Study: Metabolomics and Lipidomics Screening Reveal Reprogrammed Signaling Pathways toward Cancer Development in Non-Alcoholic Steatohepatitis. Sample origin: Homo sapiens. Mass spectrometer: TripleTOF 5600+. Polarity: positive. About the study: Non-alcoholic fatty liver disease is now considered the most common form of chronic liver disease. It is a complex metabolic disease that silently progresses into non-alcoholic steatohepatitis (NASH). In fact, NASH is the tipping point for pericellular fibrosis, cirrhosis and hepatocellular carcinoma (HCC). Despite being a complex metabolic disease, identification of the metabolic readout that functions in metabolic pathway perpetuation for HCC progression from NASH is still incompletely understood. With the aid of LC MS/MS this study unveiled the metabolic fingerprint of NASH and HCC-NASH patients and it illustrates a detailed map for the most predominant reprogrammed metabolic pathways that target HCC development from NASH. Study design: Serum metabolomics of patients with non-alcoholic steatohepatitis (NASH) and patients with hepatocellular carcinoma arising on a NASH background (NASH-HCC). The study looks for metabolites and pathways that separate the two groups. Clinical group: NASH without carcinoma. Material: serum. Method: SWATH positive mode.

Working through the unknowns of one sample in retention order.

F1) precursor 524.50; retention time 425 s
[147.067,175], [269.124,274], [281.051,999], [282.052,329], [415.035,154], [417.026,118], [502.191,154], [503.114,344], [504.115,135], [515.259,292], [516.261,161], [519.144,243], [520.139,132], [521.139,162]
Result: Likely siloxane background ion. This scan alone may not settle the call. Estimated probability 0.93.

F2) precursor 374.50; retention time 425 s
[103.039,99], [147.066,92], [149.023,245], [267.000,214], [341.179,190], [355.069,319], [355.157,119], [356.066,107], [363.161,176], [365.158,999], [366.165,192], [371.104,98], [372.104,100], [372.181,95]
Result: Likely siloxane background ion. This scan alone may not settle the call. Estimated probability 0.93.

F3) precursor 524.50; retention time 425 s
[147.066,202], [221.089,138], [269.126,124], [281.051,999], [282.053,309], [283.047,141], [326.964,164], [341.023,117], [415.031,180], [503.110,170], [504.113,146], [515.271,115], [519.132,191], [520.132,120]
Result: Likely siloxane background ion. Estimated probability 0.95.

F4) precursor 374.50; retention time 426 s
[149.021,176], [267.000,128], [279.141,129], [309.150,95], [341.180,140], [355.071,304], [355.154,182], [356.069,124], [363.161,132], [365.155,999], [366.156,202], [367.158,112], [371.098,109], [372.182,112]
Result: Likely siloxane background ion. This scan alone may not settle the call. Estimated probability 0.93.

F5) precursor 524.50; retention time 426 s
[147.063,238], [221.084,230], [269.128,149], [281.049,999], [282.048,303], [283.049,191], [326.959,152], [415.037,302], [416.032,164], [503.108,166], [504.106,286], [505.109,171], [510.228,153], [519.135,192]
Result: Likely siloxane background ion. Estimated probability 0.95.

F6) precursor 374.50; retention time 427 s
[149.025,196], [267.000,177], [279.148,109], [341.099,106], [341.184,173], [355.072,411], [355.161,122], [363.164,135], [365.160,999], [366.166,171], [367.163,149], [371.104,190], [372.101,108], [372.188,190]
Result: Likely siloxane background ion. This scan alone may not settle the call. Estimated probability 0.93.

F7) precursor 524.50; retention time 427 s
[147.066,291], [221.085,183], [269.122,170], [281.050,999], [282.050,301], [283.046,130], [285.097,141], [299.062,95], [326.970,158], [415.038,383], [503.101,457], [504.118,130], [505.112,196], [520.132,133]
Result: Likely siloxane background ion. This scan alone may not settle the call. Estimated probability 0.93.

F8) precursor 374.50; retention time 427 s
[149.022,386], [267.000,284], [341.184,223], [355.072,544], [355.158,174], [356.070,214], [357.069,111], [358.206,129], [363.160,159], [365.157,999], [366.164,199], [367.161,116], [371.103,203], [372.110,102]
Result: Likely siloxane background ion. This scan alone may not settle the call. Estimated probability 0.93.

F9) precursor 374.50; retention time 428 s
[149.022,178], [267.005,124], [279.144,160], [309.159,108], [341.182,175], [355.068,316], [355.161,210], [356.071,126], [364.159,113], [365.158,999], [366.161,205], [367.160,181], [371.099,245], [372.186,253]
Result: Likely siloxane background ion. This scan alone may not settle the call. Estimated probability 0.93.

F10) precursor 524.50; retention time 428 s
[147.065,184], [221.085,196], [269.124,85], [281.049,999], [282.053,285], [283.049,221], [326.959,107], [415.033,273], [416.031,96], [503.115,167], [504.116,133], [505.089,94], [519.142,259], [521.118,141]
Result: Likely siloxane background ion. This scan alone may not settle the call. Estimated probability 0.93.

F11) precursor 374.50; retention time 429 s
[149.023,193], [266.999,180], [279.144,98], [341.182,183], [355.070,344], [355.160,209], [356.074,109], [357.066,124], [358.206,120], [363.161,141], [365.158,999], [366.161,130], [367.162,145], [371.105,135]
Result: Likely siloxane background ion. This scan alone may not settle the call. Estimated probability 0.93.

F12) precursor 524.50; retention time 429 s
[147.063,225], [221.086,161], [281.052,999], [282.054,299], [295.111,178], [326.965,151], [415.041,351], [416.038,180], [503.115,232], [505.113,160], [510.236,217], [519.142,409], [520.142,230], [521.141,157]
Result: Likely siloxane background ion. Estimated probability 0.95.

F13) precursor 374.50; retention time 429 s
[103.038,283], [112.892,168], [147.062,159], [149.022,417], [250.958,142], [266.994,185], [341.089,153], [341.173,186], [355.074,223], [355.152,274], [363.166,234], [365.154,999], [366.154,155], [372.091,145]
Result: Likely siloxane background ion. This scan alone may not settle the call. Estimated probability 0.93.

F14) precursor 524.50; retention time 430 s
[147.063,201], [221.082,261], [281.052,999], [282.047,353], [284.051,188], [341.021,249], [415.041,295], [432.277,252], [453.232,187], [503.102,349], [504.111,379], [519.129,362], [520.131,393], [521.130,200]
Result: Likely siloxane background ion. Estimated probability 0.95.

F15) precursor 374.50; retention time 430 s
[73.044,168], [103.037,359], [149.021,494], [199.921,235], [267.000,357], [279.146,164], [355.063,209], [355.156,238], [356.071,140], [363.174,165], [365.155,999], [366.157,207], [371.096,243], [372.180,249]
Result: Likely siloxane background ion. This scan alone may not settle the call. Estimated probability 0.93.

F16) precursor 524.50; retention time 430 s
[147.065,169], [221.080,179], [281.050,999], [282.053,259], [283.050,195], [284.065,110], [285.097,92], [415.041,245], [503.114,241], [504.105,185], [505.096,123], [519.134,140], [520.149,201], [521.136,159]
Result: Likely siloxane background ion. Estimated probability 0.95.

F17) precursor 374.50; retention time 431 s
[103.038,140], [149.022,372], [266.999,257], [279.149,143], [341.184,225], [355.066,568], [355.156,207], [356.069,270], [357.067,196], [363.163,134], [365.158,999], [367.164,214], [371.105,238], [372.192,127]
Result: Likely siloxane background ion. This scan alone may not settle the call. Estimated probability 0.93.

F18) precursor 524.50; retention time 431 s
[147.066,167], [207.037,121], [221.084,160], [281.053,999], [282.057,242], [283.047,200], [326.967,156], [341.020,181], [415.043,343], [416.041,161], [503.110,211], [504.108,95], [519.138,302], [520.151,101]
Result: Likely siloxane background ion. Estimated probability 0.95.

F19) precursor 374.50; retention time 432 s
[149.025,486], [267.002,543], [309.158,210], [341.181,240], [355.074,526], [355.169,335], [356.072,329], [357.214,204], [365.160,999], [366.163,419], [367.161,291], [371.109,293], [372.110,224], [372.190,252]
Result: Likely siloxane background ion. This scan alone may not settle the call. Estimated probability 0.93.

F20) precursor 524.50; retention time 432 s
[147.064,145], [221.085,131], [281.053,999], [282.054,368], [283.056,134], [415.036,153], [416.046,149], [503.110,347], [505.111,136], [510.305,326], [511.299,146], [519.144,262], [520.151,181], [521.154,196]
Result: Likely siloxane background ion. This scan alone may not settle the call. Estimated probability 0.93.

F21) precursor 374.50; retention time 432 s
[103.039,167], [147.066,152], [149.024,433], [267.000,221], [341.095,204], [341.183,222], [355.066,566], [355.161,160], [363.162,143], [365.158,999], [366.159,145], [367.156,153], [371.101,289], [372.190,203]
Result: Likely siloxane background ion. This scan alone may not settle the call. Estimated probability 0.93.

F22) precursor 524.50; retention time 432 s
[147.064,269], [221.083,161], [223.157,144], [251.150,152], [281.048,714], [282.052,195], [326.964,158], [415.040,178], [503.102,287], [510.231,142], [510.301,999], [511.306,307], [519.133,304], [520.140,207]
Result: Likely siloxane background ion. This scan alone may not settle the call. Estimated probability 0.93.

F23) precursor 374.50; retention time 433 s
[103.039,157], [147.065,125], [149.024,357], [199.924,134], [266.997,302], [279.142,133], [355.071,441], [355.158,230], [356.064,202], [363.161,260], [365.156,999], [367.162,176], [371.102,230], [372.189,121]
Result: Likely siloxane background ion. This scan alone may not settle the call. Estimated probability 0.93.

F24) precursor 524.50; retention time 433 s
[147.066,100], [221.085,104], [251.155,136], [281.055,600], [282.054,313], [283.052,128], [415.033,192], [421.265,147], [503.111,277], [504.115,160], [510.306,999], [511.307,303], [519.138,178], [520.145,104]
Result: Likely siloxane background ion. This scan alone may not settle the call. Estimated probability 0.93.

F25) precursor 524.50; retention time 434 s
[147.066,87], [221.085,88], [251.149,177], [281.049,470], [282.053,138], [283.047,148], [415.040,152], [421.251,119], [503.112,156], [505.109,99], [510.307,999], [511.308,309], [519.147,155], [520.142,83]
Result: Likely siloxane background ion. This scan alone may not settle the call. Estimated probability 0.93.

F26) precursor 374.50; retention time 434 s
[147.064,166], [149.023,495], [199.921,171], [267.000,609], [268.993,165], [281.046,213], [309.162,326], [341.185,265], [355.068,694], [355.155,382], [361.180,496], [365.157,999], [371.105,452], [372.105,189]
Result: Likely siloxane background ion. This scan alone may not settle the call. Estimated probability 0.93.

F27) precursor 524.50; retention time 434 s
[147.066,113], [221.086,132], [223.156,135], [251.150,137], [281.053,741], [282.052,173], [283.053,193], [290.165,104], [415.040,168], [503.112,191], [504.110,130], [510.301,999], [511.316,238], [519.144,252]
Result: Likely siloxane background ion. This scan alone may not settle the call. Estimated probability 0.93.

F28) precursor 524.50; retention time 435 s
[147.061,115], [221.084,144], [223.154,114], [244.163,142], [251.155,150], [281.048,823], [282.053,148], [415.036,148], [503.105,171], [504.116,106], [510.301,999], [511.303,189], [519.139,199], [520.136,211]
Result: Likely siloxane background ion. This scan alone may not settle the call. Estimated probability 0.93.

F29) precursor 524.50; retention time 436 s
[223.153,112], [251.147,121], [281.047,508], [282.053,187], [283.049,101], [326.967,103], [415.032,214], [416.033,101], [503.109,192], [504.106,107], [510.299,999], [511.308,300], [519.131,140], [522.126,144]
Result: Likely siloxane background ion. This scan alone may not settle the call. Estimated probability 0.93.
